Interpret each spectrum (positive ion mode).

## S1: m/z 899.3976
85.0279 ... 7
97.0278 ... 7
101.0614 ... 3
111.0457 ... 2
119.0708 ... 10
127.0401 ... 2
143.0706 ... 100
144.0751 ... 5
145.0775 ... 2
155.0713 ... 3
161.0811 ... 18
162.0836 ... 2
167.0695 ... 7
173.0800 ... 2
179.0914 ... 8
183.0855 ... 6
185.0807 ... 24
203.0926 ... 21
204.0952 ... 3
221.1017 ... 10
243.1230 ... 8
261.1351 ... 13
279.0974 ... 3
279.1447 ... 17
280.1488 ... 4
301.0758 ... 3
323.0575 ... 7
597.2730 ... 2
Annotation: By mass alone: 143.0706 C7H11O3+, 119.0708 C5H11O3+. RT 3.2 min.

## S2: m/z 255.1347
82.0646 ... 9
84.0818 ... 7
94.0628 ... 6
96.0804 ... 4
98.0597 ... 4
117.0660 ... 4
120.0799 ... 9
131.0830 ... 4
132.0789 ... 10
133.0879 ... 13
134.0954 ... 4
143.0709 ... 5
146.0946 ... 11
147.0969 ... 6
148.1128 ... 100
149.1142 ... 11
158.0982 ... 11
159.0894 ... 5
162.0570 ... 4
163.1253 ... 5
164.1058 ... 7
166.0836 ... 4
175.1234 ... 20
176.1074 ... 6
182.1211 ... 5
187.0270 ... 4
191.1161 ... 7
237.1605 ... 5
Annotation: Fragment formulas: 175.1234 C11H15N2+, 148.1128 C10H14N+. Likely formula C12H18N2O4 ([M+H]+, ion C12H19N2O4+). Confidence 0.89. RT 0.9 min.
Candidates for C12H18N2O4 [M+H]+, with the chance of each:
pyrraline, NC(CCCCn1c(C=O)ccc1CO)C(=O)O, p=30%
none of these, p=70%

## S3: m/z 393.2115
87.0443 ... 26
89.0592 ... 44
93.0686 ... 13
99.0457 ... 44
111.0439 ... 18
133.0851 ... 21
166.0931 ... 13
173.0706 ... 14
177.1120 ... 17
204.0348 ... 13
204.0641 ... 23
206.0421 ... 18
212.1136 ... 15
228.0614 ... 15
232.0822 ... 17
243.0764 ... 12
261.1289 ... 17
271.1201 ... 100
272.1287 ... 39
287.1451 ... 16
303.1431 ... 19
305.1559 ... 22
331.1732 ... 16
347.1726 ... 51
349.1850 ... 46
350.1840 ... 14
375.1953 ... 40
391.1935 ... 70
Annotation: By mass alone: 87.0443 C4H7O2+. RT 4.2 min.

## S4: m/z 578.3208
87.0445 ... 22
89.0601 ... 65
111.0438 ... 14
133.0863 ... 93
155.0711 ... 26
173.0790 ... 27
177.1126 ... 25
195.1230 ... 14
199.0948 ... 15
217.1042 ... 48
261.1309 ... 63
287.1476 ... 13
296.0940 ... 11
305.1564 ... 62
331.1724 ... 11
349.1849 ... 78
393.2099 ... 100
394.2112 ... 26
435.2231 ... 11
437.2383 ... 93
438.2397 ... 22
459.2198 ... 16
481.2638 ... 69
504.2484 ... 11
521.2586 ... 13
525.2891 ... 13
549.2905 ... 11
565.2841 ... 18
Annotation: By mass alone: 155.0711 C8H11O3+, 133.0863 C6H13O3+, 89.0601 C4H9O2+, 87.0445 C4H7O2+. RT 4.3 min.

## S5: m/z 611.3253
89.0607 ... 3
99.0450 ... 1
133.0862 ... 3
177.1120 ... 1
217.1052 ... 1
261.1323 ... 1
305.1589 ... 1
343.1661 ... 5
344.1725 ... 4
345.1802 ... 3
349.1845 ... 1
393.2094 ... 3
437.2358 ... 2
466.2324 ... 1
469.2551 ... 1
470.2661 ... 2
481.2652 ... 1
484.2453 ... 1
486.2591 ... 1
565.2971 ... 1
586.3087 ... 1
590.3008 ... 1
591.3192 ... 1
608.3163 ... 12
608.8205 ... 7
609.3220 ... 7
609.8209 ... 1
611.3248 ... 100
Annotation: Precursor loses HF to 591.3192. By mass alone: 133.0862 C6H13O3+, 99.0450 C5H7O2+. RT 4.3 min.

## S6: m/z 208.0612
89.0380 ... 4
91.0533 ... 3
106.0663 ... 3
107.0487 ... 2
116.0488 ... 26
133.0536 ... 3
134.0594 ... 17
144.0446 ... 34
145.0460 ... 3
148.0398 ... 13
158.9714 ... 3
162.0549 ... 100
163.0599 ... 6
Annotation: Tentative formulas, best first: C10H10NO4+ 0.92. Top candidate: [M+H]+ of C10H9NO4. Under C10H10NO4+: fragments: 162.0549 C9H8NO2+, 148.0398 C8H6NO2+, 144.0446 C9H6NO+, 89.0380 C7H5+. Precursor loses CH2O2 to 162.0549, C2H4O2 to 148.0398, CH2O2 + H2O to 144.0446. RT 2.0 min.

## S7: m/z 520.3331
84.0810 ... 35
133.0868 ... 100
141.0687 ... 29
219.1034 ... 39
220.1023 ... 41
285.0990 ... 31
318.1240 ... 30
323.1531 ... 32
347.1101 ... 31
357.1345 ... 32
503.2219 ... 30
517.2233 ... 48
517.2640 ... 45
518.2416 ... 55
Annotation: Tentative composition C22H50NO12+. RT 3.8 min.

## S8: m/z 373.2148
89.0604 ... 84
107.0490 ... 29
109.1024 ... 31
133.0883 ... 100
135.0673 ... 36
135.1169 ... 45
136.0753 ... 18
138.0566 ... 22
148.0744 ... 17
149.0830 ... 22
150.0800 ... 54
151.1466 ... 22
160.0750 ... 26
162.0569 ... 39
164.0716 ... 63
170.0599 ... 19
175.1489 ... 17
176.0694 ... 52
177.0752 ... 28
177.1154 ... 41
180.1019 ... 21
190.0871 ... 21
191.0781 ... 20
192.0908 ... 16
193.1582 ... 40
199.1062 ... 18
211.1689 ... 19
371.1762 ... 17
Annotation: By mass alone: 149.0830 C7H9N4+, 135.1169 C10H15+, 135.0673 C6H7N4+, 89.0604 C4H9O2+. RT 4.2 min.

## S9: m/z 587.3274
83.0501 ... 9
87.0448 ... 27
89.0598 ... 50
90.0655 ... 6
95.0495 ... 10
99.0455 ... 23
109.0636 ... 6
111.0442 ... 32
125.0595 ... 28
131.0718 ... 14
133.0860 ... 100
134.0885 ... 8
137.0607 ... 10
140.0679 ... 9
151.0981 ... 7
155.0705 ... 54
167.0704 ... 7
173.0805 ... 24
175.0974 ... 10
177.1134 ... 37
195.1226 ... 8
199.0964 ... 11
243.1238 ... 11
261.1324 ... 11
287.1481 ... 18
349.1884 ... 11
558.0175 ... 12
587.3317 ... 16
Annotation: Main product ions: 177.1134 C8H17O4+, 155.0705 C8H11O3+, 133.0860 C6H13O3+, 125.0595 C7H9O2+, 111.0442 C6H7O2+, 89.0598 C4H9O2+. Tentative composition C26H51O14+. Confidence 0.73. RT 3.8 min.

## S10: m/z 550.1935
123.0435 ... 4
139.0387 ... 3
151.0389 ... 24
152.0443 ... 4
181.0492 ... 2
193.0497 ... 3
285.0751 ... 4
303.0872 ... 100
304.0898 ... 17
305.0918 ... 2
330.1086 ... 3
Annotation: Tentative composition C26H32NO12+. Another ion of the same compound would help confirm this. Confidence 0.53. RT 2.9 min.

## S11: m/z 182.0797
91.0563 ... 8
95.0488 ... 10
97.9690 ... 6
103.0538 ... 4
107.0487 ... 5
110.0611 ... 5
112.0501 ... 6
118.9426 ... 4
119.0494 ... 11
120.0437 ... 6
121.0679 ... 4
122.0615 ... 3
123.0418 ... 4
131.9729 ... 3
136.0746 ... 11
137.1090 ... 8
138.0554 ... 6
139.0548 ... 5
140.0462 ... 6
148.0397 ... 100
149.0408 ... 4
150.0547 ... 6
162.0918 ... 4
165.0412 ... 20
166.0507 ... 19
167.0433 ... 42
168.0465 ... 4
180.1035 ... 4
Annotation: Precursor loses CH2O2 to 136.0746. By mass alone: 140.0462 C5H6N3O2+, 138.0554 C7H8NO2+. RT 0.4 min.

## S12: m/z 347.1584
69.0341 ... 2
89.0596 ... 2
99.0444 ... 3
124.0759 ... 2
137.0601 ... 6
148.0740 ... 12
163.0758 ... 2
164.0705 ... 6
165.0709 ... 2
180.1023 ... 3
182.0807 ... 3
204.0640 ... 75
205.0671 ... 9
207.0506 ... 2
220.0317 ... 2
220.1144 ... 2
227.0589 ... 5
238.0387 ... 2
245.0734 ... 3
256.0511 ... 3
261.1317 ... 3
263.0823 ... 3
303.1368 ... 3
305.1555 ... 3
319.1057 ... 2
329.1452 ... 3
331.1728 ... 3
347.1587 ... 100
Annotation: Peaks explained: 204.0640 C9H11NNaO3+, 180.1023 C10H14NO2+, 164.0705 C9H10NO2+, 148.0740 C7H11NNaO+, 137.0601 C8H9O2+, 99.0444 C5H7O2+. Tentative composition C16H24N2NaO5+. Confidence 0.55. RT 4.0 min.

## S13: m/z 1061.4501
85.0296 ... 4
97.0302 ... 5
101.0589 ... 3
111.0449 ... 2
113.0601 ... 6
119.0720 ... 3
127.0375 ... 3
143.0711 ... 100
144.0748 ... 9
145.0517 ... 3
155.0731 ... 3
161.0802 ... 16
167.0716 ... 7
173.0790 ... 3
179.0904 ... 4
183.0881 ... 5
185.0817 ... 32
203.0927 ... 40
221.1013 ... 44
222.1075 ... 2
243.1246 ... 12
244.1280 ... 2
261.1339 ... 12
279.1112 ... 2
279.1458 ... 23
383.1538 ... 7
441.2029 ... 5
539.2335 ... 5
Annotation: By mass alone: 143.0711 C7H11O3+, 113.0601 C6H9O2+. RT 3.1 min.

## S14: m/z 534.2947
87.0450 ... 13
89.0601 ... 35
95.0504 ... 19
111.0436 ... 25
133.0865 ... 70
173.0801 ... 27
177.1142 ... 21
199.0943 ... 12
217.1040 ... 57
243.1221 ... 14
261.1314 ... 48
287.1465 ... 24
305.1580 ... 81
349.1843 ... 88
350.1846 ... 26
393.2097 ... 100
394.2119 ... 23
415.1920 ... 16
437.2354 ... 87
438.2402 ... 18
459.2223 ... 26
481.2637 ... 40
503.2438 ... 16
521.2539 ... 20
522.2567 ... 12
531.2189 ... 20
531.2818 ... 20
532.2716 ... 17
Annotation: By mass alone: 133.0865 C6H13O3+, 89.0601 C4H9O2+. RT 4.3 min.

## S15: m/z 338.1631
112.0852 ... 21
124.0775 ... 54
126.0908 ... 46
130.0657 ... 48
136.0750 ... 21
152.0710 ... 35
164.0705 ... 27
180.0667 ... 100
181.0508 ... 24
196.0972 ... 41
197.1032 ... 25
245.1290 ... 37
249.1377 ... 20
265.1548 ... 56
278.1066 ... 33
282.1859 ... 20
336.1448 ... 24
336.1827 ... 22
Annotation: By mass alone: 152.0710 C8H10NO2+, 130.0657 C9H8N+. RT 4.0 min.

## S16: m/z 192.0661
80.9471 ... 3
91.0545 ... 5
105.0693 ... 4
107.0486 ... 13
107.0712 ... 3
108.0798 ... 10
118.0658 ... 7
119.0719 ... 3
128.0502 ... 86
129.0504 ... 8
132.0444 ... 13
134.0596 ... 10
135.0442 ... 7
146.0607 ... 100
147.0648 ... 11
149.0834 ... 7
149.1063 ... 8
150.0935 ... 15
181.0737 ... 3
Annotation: Tentative composition C10H10NO3+. Another ion of the same compound would help confirm this. Confidence 0.87. RT 3.1 min.

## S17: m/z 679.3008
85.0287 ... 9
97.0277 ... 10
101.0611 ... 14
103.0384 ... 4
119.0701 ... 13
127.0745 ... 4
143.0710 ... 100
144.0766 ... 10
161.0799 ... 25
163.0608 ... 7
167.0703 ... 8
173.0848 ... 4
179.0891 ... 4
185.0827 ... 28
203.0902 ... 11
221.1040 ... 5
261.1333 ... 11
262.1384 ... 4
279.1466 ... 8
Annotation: By mass alone: 163.0608 C6H11O5+, 143.0710 C7H11O3+, 119.0701 C5H11O3+, 85.0287 C4H5O2+. RT 3.1 min.

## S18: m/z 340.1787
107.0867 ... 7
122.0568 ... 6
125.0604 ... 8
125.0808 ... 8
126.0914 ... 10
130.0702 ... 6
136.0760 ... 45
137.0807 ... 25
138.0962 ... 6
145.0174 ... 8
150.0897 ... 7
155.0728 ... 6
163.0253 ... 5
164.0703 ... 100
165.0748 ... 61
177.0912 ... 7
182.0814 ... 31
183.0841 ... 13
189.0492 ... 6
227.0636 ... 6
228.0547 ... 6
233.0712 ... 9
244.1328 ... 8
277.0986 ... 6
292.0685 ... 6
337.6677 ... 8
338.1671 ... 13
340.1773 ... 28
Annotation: By mass alone: 136.0760 C8H10NO+, 126.0914 C7H12NO+, 125.0604 C7H9O2+. RT 4.0 min.

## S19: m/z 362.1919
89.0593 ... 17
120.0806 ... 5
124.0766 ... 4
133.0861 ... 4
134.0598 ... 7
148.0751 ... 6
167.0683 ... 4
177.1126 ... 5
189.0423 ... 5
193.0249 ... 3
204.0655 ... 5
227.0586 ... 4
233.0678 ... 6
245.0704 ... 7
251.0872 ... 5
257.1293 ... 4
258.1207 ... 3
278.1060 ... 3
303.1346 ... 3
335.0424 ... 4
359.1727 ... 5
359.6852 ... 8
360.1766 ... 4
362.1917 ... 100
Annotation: By mass alone: 133.0861 C6H13O3+, 124.0766 C7H10NO+, 120.0806 C8H10N+. RT 4.1 min.

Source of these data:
Source: Homo sapiens
Acquired on: maXis
Study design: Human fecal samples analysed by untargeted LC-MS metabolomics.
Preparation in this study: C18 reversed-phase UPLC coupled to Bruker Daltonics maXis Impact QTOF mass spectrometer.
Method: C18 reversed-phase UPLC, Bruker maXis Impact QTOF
Material: feces
Project: ONR - Human- QTOF
Repository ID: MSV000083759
